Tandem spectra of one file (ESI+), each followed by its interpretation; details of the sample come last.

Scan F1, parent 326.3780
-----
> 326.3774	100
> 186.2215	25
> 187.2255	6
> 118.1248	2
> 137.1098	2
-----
[M]+ of C22H48N; a weak lead is Didecyl-dimethylammonium, CCCCCCCCCC[N+](C)(C)CCCCCCCCCC or something close to it. Class: Organonitrogen compounds. Retention time: 12.0 min.
Ranked candidates for C22H48N [M]+: Didecyl-dimethylammonium, CCCCCCCCCC[N+](C)(C)CCCCCCCCCC (0.68) | not listed (0.32)
Peaks: 326.3774: precursor | 186.2215: C12H28N+ (loss of C10H20)

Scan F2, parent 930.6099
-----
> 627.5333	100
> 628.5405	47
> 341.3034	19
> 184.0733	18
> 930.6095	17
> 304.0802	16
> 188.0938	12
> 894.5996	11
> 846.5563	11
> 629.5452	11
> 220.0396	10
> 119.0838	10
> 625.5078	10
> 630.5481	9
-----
C49H89NO13P+; most likely C49H88NO13P as [M+H]+. No structure assigned. Class: Glycerophospholipids. Retention time: 13.0 min.
Ranked candidates for C49H88NO13P [M+H]+: CCCCCC=CCC=CCC=CCC=CCCCC(=O)OC(COC(=O)CCCCCCCCCCCCCCCCC)COP(=O)(O)OCCNCC1(O)OCC(O)C(O)C1O (0.30) | not listed (0.70)
Peaks: 930.6095: precursor | 846.5563: C45H83O12P+• | 628.5405: C37H75NO4P+ | 627.5333: C41H71O4+ | 341.3034: C21H41O3+ | 184.0733: C5H15NO4P+

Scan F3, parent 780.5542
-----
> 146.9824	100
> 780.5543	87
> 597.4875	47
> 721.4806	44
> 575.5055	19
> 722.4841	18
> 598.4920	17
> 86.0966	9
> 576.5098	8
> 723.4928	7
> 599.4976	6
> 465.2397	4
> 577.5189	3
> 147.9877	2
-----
C42H80NNaO8P+; most likely C42H80NO8P as [M+Na]+. No structure assigned. Class: Glycerophospholipids. Retention time: 12.6 min.
Peaks: 780.5543: precursor | 723.4928: C39H73NaO8P+ (loss of C3H7N) | 721.4806: C39H71NaO8P+ (loss of C3H9N) | 146.9824: C2H5NaO4P+ | 86.0966: C5H12N+

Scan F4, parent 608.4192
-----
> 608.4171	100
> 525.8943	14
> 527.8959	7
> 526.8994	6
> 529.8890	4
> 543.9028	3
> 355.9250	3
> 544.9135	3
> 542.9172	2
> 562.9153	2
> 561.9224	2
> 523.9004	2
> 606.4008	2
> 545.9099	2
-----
Best ion formula, uncertain: C36H60NNaO3P+. This ion alone may not settle the call. Retention time: 11.3 min.

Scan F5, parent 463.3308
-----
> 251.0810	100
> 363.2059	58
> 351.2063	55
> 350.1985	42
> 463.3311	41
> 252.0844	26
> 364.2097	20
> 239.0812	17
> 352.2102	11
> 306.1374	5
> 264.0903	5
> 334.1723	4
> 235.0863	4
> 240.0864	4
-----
[M+H]+ of C30H42N2O2; a weak lead is 1,4-bis(octylamino)anthracene-9,10-dione, CCCCCCCCNc1ccc(NCCCCCCCC)c2c1C(=O)c1ccccc1C2=O or something close to it. Class: Anthracenes. Retention time: 10.9 min.
Ranked candidates for C30H42N2O2 [M+H]+: 1,4-bis(octylamino)anthracene-9,10-dione, CCCCCCCCNc1ccc(NCCCCCCCC)c2c1C(=O)c1ccccc1C2=O (0.26) | 1,4-bis(2-ethylhexylamino)anthracene-9,10-dione, CCCCC(CC)CNc1ccc(NCC(CC)CCCC)c2c1C(=O)c1ccccc1C2=O (0.26) | not listed (0.48)
Peaks: 463.3311: precursor | 363.2059: C23H27N2O2+ (loss of C7H16) | 351.2063: C22H27N2O2+ (loss of C8H16) | 350.1985: C22H26N2O2+• | 251.0810: C15H11N2O2+ | 239.0812: C14H11N2O2+

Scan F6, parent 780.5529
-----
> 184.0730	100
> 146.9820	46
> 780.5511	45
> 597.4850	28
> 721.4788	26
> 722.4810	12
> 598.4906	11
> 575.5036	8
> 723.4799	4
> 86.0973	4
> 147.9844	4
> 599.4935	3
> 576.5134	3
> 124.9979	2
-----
Best ion formula, uncertain: C42H80NNaO8P+. Retention time: 13.2 min.
Peaks: 780.5511: precursor | 721.4788: C39H71NaO8P+ (loss of C3H9N) | 575.5036: C37H67O4+ | 146.9820: C2H5NaO4P+

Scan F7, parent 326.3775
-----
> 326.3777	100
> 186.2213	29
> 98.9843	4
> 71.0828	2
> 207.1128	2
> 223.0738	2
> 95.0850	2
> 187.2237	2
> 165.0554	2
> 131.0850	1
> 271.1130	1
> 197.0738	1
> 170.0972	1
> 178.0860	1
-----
[M]+ of C22H48N; a weak lead is Didecyl-dimethylammonium, CCCCCCCCCC[N+](C)(C)CCCCCCCCCC or something close to it. Class: Organonitrogen compounds. Retention time: 11.3 min.
Ranked candidates for C22H48N [M]+: Didecyl-dimethylammonium, CCCCCCCCCC[N+](C)(C)CCCCCCCCCC (0.45) | not listed (0.55)
Peaks: 326.3777: precursor | 186.2213: C12H28N+ (loss of C10H20)

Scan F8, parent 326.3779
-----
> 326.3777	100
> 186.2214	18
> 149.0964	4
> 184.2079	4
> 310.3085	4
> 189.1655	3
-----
[M]+ of C22H48N; a weak lead is Didecyl-dimethylammonium, CCCCCCCCCC[N+](C)(C)CCCCCCCCCC or something close to it. Retention time: 11.1 min.
Ranked candidates for C22H48N [M]+: Didecyl-dimethylammonium, CCCCCCCCCC[N+](C)(C)CCCCCCCCCC (0.66) | decyl-dimethyl-(8-methylnonyl)azanium, CCCCCCCCCC[N+](C)(C)CCCCCCCC(C)C (0.05) | not listed (0.29)
Peaks: 326.3777: precursor | 186.2214: C12H28N+ (loss of C10H20)

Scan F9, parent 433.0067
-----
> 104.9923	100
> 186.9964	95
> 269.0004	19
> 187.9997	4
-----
Likely salt cluster ion: C10H15O10Na6+. Retention time: 12.7 min.

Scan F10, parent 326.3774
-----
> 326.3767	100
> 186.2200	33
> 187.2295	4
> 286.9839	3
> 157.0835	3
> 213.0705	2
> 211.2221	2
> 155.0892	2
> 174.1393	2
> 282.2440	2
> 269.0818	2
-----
The ion is C22H48N+. A better scan would help confirm this. Retention time: 11.2 min.

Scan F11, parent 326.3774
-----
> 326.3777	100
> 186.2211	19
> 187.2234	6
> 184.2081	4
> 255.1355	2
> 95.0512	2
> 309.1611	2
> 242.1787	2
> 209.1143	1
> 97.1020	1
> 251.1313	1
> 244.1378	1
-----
[M]+ of C22H48N; a weak lead is Didecyl-dimethylammonium, CCCCCCCCCC[N+](C)(C)CCCCCCCCCC or something close to it. Class: Organonitrogen compounds. Retention time: 12.3 min.
Ranked candidates for C22H48N [M]+: Didecyl-dimethylammonium, CCCCCCCCCC[N+](C)(C)CCCCCCCCCC (0.62) | decyl-dimethyl-(8-methylnonyl)azanium, CCCCCCCCCC[N+](C)(C)CCCCCCCC(C)C (0.04) | not listed (0.34)
Peaks: 326.3777: precursor | 186.2211: C12H28N+ (loss of C10H20)

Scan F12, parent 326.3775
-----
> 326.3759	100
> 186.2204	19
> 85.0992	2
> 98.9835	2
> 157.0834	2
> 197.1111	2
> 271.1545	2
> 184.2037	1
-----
[M]+ of C22H48N; a weak lead is Didecyl-dimethylammonium, CCCCCCCCCC[N+](C)(C)CCCCCCCCCC or something close to it. Class: Organonitrogen compounds. Retention time: 11.4 min.
Ranked candidates for C22H48N [M]+: Didecyl-dimethylammonium, CCCCCCCCCC[N+](C)(C)CCCCCCCCCC (0.55) | not listed (0.45)
Peaks: 326.3759: precursor | 186.2204: C12H28N+ (loss of C10H20)

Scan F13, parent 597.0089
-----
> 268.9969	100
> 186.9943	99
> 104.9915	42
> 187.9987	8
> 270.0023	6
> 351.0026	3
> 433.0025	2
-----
Likely salt cluster ion: C14H21O14Na8+. Retention time: 12.8 min.

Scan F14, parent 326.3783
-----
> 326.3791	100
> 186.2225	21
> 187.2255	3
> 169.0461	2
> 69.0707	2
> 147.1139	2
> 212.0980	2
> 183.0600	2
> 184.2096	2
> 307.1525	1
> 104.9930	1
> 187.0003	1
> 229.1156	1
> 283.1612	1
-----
Best ion formula, uncertain: C22H48N+. Retention time: 11.9 min.

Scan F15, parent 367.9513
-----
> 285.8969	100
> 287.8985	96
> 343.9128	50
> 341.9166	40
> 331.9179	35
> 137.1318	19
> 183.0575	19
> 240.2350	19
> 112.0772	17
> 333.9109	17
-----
Reads as inorganic or metal-containing ion. Retention time: 10.8 min.

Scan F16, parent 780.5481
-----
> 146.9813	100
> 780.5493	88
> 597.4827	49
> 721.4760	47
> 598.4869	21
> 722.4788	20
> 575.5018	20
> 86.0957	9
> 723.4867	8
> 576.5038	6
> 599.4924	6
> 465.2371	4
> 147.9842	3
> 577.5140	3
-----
C42H80NNaO8P+; most likely C42H80NO8P as [M+Na]+. No structure assigned. Class: Glycerophospholipids. Retention time: 12.6 min.
Peaks: 780.5493: precursor | 721.4760: C39H71NaO8P+ (loss of C3H9N) | 465.2371: C23H39NaO6P+ | 146.9813: C2H5NaO4P+ | 86.0957: C5H12N+

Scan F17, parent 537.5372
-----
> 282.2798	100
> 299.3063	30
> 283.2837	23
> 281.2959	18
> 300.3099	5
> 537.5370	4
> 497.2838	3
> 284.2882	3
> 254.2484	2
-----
[M+H]+ of C34H68N2O2; a weak lead is N-[2-(hexadecanoylamino)ethyl]hexadecanamide, CCCCCCCCCCCCCCCC(=O)NCCNC(=O)CCCCCCCCCCCCCCC or something close to it. Class: Fatty Acyls. Retention time: 10.6 min.
Ranked candidates for C34H68N2O2 [M+H]+: N-[2-(hexadecanoylamino)ethyl]hexadecanamide, CCCCCCCCCCCCCCCC(=O)NCCNC(=O)CCCCCCCCCCCCCCC (0.68) | not listed (0.32)
Peaks: 537.5370: precursor | 299.3063: C18H39N2O+ | 282.2798: C18H36NO+ | 281.2959: C18H37N2+

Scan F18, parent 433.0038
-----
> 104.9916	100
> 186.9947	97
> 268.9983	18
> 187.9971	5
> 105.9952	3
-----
Likely salt cluster ion: C10H15O10Na6+. Retention time: 12.7 min.

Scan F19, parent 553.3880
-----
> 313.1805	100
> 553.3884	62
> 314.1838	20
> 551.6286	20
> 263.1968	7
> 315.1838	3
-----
Best ion formula, uncertain: C30H58NaO5S+. Retention time: 10.7 min.
Ranked candidates for C30H58O5S [M+Na]+: Didodecyl 3,3'-sulphinylbispropionate, CCCCCCCCCCCCOC(=O)CC[S+]([O-])CCC(=O)OCCCCCCCCCCCC (0.37) | not listed (0.63)
Peaks: 553.3884: precursor | 313.1805: C15H30NaO3S+ | 263.1968: C15H28NaO2+

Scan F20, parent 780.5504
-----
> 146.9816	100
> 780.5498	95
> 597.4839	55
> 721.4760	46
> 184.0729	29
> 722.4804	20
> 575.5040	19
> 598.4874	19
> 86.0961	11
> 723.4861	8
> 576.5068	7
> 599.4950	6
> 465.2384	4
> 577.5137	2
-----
C42H80NNaO8P+; most likely C42H80NO8P as [M+Na]+. No structure assigned. Retention time: 12.9 min.
Peaks: 780.5498: precursor | 721.4760: C39H71NaO8P+ (loss of C3H9N) | 575.5040: C37H67O4+ | 146.9816: C2H5NaO4P+ | 86.0961: C5H12N+

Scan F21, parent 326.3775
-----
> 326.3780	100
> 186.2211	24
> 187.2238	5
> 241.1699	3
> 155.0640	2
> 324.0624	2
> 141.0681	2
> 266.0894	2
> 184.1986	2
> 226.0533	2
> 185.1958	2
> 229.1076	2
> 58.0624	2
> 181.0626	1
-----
Likely Didecyl-dimethylammonium, CCCCCCCCCC[N+](C)(C)CCCCCCCCCC or a close isomer (C22H48N, [M]+). A better scan would help confirm this. Retention time: 11.3 min.
Ranked candidates for C22H48N [M]+: Didecyl-dimethylammonium, CCCCCCCCCC[N+](C)(C)CCCCCCCCCC (0.30) | not listed (0.70)
Peaks: 326.3780: precursor | 186.2211: C12H28N+ (loss of C10H20)

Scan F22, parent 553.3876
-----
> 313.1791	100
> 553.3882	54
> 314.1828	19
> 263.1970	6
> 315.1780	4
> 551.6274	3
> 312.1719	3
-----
C30H58NaO5S+; most likely C30H58O5S as [M+Na]+. No structure assigned. Retention time: 10.7 min.
Ranked candidates for C30H58O5S [M+Na]+: Didodecyl 3,3'-sulphinylbispropionate, CCCCCCCCCCCCOC(=O)CC[S+]([O-])CCC(=O)OCCCCCCCCCCCC (0.37) | not listed (0.63)
Peaks: 553.3882: precursor | 313.1791: C15H30NaO3S+ | 263.1970: C15H28NaO2+

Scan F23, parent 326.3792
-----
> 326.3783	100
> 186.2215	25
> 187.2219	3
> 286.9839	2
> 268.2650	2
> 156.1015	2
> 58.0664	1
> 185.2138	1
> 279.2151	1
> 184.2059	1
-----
C22H48N+; most likely C22H48N as [M]+. No structure assigned. Class: Organonitrogen compounds. A better scan would help confirm this. Retention time: 12.4 min.
Ranked candidates for C22H48N [M]+: Didecyl-dimethylammonium, CCCCCCCCCC[N+](C)(C)CCCCCCCCCC (0.30) | not listed (0.70)
Peaks: 326.3783: precursor | 186.2215: C12H28N+ (loss of C10H20) | 184.2059: C12H26N+ (loss of C10H22)

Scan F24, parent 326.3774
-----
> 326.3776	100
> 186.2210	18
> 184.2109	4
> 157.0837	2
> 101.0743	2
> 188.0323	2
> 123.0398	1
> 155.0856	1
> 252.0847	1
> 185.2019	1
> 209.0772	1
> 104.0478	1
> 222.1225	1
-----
[M]+ of C22H48N; a weak lead is Didecyl-dimethylammonium, CCCCCCCCCC[N+](C)(C)CCCCCCCCCC or something close to it. Class: Organonitrogen compounds. Retention time: 11.6 min.
Ranked candidates for C22H48N [M]+: Didecyl-dimethylammonium, CCCCCCCCCC[N+](C)(C)CCCCCCCCCC (0.64) | not listed (0.36)
Peaks: 326.3776: precursor | 186.2210: C12H28N+ (loss of C10H20)

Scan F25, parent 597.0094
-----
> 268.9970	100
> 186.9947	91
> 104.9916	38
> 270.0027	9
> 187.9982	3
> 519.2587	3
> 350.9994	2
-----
Likely salt cluster ion: C14H21O14Na8+. Retention time: 12.7 min.

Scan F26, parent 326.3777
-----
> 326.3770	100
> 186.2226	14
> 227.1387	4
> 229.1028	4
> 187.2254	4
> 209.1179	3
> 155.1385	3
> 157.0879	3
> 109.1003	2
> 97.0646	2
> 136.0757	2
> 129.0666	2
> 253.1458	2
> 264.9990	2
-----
Best ion formula, uncertain: C22H48N+. Retention time: 10.9 min.

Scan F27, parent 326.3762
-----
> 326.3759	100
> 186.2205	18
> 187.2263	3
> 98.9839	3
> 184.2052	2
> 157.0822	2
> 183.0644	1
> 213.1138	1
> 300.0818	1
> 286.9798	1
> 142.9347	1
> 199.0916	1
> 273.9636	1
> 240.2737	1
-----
[M]+ of C22H48N; a weak lead is Didecyl-dimethylammonium, CCCCCCCCCC[N+](C)(C)CCCCCCCCCC or something close to it. Retention time: 11.7 min.
Ranked candidates for C22H48N [M]+: Didecyl-dimethylammonium, CCCCCCCCCC[N+](C)(C)CCCCCCCCCC (0.34) | not listed (0.66)
Peaks: 326.3759: precursor | 186.2205: C12H28N+ (loss of C10H20) | 184.2052: C12H26N+ (loss of C10H22)

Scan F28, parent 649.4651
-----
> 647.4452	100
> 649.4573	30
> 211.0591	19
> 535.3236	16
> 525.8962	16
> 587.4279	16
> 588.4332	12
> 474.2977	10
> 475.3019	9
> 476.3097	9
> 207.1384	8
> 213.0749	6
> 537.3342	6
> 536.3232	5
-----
Candidate ion formulas, none certain: C36H66NaO8+, score 0.12. Retention time: 10.9 min.

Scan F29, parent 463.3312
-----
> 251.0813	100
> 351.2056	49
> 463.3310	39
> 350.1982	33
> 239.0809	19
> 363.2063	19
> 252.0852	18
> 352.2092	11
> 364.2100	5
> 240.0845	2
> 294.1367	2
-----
[M+H]+ of C30H42N2O2; a weak lead is 1,4-bis(octylamino)anthracene-9,10-dione, CCCCCCCCNc1ccc(NCCCCCCCC)c2c1C(=O)c1ccccc1C2=O or something close to it. Class: Anthracenes. Retention time: 10.9 min.
Ranked candidates for C30H42N2O2 [M+H]+: 1,4-bis(octylamino)anthracene-9,10-dione, CCCCCCCCNc1ccc(NCCCCCCCC)c2c1C(=O)c1ccccc1C2=O (0.26) | 1,4-bis(2-ethylhexylamino)anthracene-9,10-dione, CCCCC(CC)CNc1ccc(NCC(CC)CCCC)c2c1C(=O)c1ccccc1C2=O (0.26) | not listed (0.48)
Peaks: 463.3310: precursor | 363.2063: C23H27N2O2+ (loss of C7H16) | 351.2056: C22H27N2O2+ (loss of C8H16) | 350.1982: C22H26N2O2+• | 251.0813: C15H11N2O2+ | 239.0809: C14H11N2O2+

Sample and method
Acquired on: impact
Preparation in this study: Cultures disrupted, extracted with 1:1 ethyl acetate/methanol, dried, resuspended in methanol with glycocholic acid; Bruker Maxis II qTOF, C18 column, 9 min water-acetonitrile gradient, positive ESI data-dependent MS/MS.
Run type: medium control
Medium: Winstanley artificial sputum medium
Setting: static 24-well plate, 37 C
Time: 72 h
Study: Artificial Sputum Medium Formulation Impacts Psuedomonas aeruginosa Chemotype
